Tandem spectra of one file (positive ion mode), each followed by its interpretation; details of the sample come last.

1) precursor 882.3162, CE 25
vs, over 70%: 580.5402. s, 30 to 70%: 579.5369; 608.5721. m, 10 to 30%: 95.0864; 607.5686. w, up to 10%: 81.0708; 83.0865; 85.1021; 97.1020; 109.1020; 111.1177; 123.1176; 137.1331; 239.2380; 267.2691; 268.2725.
By mass alone: 109.1020 C8H13+, 97.1020 C7H13+, 95.0864 C7H11+, 85.1021 C6H13+, 83.0865 C6H11+, 81.0708 C6H9+. The spectrum may be mixed. Elutes at 1057 s.

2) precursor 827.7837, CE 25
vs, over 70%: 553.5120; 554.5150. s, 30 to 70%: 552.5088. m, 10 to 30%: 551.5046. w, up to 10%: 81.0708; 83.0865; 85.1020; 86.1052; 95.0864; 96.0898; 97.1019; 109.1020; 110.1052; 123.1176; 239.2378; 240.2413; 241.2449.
By mass alone: 109.1020 C8H13+, 95.0864 C7H11+, 85.1020 C6H13+, 83.0865 C6H11+, 81.0708 C6H9+. Elutes at 1067 s.

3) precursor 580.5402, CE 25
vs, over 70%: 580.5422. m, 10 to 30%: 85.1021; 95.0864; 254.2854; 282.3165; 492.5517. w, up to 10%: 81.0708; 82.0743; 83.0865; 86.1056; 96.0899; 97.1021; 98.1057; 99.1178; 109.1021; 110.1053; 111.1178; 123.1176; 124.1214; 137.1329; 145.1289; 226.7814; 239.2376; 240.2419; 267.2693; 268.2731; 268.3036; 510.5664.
By mass alone: 123.1176 C9H15+, 111.1178 C8H15+, 109.1021 C8H13+, 99.1178 C7H15+, 97.1021 C7H13+, 95.0864 C7H11+, 85.1021 C6H13+, 83.0865 C6H11+, 81.0708 C6H9+. Elutes at 1075 s.

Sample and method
Source: Mus musculus
Mass spectrometer: Thermo Q Exactive Plus Orbitrap
Method: positive mode, reversed phase C18
Genotype: wild type
Material: liver
Time: 16 weeks
Treatment: normal diet
This injection: chromatography: Reversed phase; ACQUITY UPLC CSH C18 (100 x 2.1mm,1.7um)
Title: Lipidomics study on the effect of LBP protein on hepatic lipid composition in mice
